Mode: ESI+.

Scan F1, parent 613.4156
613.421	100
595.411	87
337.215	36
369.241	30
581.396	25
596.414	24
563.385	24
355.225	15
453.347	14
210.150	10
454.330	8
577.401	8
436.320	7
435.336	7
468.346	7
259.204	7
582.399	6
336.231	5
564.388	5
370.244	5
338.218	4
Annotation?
C31H57N4O8+; most likely C31H56N4O8 as [M+H]+. No structure assigned. Eluted at 50.7 min.

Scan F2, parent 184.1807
139.123	100	C8H15N2+ (C2H7N lost)
113.107	65	C6H13N2+ (C4H9N lost)
140.107	53
98.096	32	C6H12N+ (C4H10N2 lost)
156.138	32
167.154	27	C10H19N2+ (NH3 lost)
96.081	27	C6H10N+ (C4H12N2 lost)
166.123	24
166.142	14
126.128	14	C8H16N+ (C2H6N2 lost)
114.091	12
140.126	9
126.091	8
165.139	8
124.076	6
142.087	5
141.138	5	C8H17N2+ (C2H5N lost)
125.096	5
122.097	4
124.112	4	C8H14N+ (C2H8N2 lost)
141.091	4
What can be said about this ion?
Best ion formula, uncertain: C10H22N3+. Another ion of the same compound would help confirm this. Eluted at 51.1 min.

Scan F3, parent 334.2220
215.128	100	C11H19O4+
159.102	93	C8H15O3+
141.091	66	C8H13O2+
157.086	51	C8H13O3+
127.075	50	C7H11O2+
256.017	32
238.007	24
145.086	22	C7H13O3+
143.070	19	C7H11O3+
324.739	19
315.984	18
129.055	18	C6H9O3+
131.070	14	C6H11O3+
111.081	14	C7H11O+
113.060	12	C6H9O2+
289.164	12	C14H25O6+ (C2H7N lost)
268.196	12
142.019	11
136.006	10
185.118	10	C10H17O3+
233.138	10	C11H21O5+
101.060	9	C5H9O2+
123.081	9	C8H11O+
316.115	8
271.154	8	C14H23O5+ (C2H9NO lost)
236.002	7
89.060	7	C4H9O2+
316.152	7
129.091	6	C7H13O2+
103.076	6	C5H11O2+
270.206	6	C15H28NO3+ (CH2O2 + H2O lost)
306.248	6
117.055	6	C5H9O3+
149.082	5	C6H13O4+
327.099	5
211.108	5
What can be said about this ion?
Best ion formula, uncertain: C16H32NO6+. Eluted at 51.3 min.

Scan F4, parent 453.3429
435.336	100	C24H43N4O3+ (H2O lost)
453.346	48	C24H45N4O4+ precursor
336.230	15
209.166	13	C12H21N2O+
226.193	7
210.150	4	C12H20NO2+
What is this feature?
Tentatively O=C1CCCCC(=O)NCCCCCCNC(=O)CCCCC(=O)NCCCCCCN1 (C24H44N4O4, [M+H]+). Eluted at 51.4 min.
Possible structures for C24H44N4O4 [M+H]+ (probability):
  65% O=C1CCCCC(=O)NCCCCCCNC(=O)CCCCC(=O)NCCCCCCN1
  8% O=C1CCCCCNC(=O)CCCCCNC(=O)CCCCCNC(=O)CCCCCN1
  27% none of these

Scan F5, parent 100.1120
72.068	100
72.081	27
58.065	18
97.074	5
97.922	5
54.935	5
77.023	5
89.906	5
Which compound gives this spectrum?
C6H14N+; most likely C6H13N as [M+H]+. No structure assigned. Much of the strong signal is not assigned to this ion. Eluted at 51.6 min.

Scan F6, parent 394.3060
307.201	100	C17H27N2O3+ (C5H13N lost)
394.306	39	C22H40N3O3+ precursor
376.296	38	C22H38N3O2+ (H2O lost)
198.149	22	C11H20NO2+
180.138	22	C11H18NO+
197.165	19	C11H21N2O+
306.218	5	C17H28N3O2+ (C5H12O lost)
170.154	4	C10H20NO+
Best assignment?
C22H40N3O3+; most likely C22H39N3O3 as [M+H]+. No structure assigned. Eluted at 51.8 min.

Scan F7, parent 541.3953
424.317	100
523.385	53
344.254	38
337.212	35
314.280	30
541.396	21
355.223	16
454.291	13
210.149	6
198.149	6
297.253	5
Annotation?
Precursor loses H2O to 523.385. Candidate ion formulas, none certain: C28H53N4O6+ (100% of fragment height); C26H58N2O7P+ (97% of fragment height). If right, neutral C28H52N4O6, [M+H]+. Under C28H53N4O6+: fragments: 523.385 C28H51N4O5+, 454.291 C23H40N3O6+, 424.317 C23H42N3O4+, 355.223 C18H31N2O5+, 344.254 C17H34N3O4+, 337.212 C18H29N2O4+, 314.280 C17H36N3O2+, 297.253 C17H33N2O2+, 210.149 C12H20NO2+, 198.149 C11H20NO2+. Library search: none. Eluted at 52.0 min.

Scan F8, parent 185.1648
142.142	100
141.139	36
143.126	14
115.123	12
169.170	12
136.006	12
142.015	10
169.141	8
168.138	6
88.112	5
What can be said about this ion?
Ion formula C10H21N2O+; adduct and structure open. Much of the strong signal is not assigned to this ion. Eluted at 52.1 min.

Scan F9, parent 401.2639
369.238	100	C19H33N2O5+ (CH4O lost)
337.212	43	C18H29N2O4+ (C2H8O2 lost)
401.264	15	C20H37N2O6+ precursor
242.175	9	C13H24NO3+
210.149	7	C12H20NO2+
383.254	6	C20H35N2O5+ (H2O lost)
228.159	5	C12H22NO3+
Best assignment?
Tentatively COC(=O)CCCCC(=O)NCCCCCCNC(=O)CCCCC(=O)OC or a related isomer (C20H36N2O6, [M+H]+). Eluted at 52.1 min.
Possible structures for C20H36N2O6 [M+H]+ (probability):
  26% COC(=O)CCCCC(=O)NCCCCCCNC(=O)CCCCC(=O)OC
  74% none of these

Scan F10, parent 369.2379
337.212	100	C18H29N2O4+ (CH4O lost)
210.149	35	C12H20NO2+
369.238	32	C19H33N2O5+ precursor
242.175	12	C13H24NO3+
228.159	10	C12H22NO3+
338.215	10
227.175	7	C12H23N2O2+
Annotation?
Best ion formula, uncertain: C19H33N2O5+. May be an in-source fragment. Eluted at 52.3 min.

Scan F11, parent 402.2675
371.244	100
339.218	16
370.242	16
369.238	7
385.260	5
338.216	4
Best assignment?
Best ion formula, uncertain: C20H37N2O6+. The selected precursor is its M+1 isotope peak. Eluted at 52.3 min.

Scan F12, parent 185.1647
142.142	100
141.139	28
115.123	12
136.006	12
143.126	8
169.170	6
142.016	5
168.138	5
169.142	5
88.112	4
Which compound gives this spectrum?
Ion formula C10H21N2O+; adduct and structure open. Much of the strong signal is not assigned to this ion. Eluted at 52.6 min.

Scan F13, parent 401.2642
369.238	100	C19H33N2O5+ (CH4O lost)
337.212	43	C18H29N2O4+ (C2H8O2 lost)
401.264	17	C20H37N2O6+ precursor
242.175	9	C13H24NO3+
210.149	7	C12H20NO2+
383.254	6	C20H35N2O5+ (H2O lost)
228.159	5	C12H22NO3+
What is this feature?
Tentatively COC(=O)CCCCC(=O)NCCCCCCNC(=O)CCCCC(=O)OC or a related isomer (C20H36N2O6, [M+H]+). Eluted at 52.6 min.
Possible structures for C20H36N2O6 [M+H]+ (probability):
  26% COC(=O)CCCCC(=O)NCCCCCCNC(=O)CCCCC(=O)OC
  74% none of these

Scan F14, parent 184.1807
139.123	100	C8H15N2+ (C2H7N lost)
113.107	70	C6H13N2+ (C4H9N lost)
140.107	33
98.096	29	C6H12N+ (C4H10N2 lost)
167.154	26	C10H19N2+ (NH3 lost)
96.081	20	C6H10N+ (C4H12N2 lost)
156.138	18
166.142	18
126.128	13	C8H16N+ (C2H6N2 lost)
166.122	9
114.091	7
126.092	6
140.126	6
157.159	5
142.087	4
79.064	4
What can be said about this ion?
Best ion formula, uncertain: C10H22N3+. Another ion of the same compound would help confirm this. Eluted at 52.7 min.

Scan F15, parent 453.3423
435.334	100	C24H43N4O3+ (H2O lost)
453.344	49	C24H45N4O4+ precursor
336.229	15	C18H30N3O3+
209.165	13	C12H21N2O+
226.192	7	C12H24N3O+
210.149	4	C12H20NO2+
Best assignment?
Tentatively O=C1CCCCC(=O)NCCCCCCNC(=O)CCCCC(=O)NCCCCCCN1 (C24H44N4O4, [M+H]+). Eluted at 53.0 min.
Possible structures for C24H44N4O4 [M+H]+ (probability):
  65% O=C1CCCCC(=O)NCCCCCCNC(=O)CCCCC(=O)NCCCCCCN1
  8% O=C1CCCCCNC(=O)CCCCCNC(=O)CCCCCNC(=O)CCCCCN1
  27% none of these

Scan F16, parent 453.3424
435.334	100	C24H43N4O3+ (H2O lost)
453.344	47	C24H45N4O4+ precursor
336.229	14	C18H30N3O3+
209.165	13	C12H21N2O+
226.192	7	C12H24N3O+
210.149	4	C12H20NO2+
Which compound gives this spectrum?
Tentatively O=C1CCCCC(=O)NCCCCCCNC(=O)CCCCC(=O)NCCCCCCN1 (C24H44N4O4, [M+H]+). Eluted at 53.6 min.
Possible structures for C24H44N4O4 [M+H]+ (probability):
  65% O=C1CCCCC(=O)NCCCCCCNC(=O)CCCCC(=O)NCCCCCCN1
  8% O=C1CCCCCNC(=O)CCCCCNC(=O)CCCCCNC(=O)CCCCCN1
  27% none of these

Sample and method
Source given for the study: environmental samples
MS platform: LTQ Orbitrap Velos Pro
Treatment: DBNPA biocide
Microcosm type: abiotic
Time: day 0
Material: stream water
Setting: West Elk stream
Health: hydraulic fracturing unimpacted
Dataset: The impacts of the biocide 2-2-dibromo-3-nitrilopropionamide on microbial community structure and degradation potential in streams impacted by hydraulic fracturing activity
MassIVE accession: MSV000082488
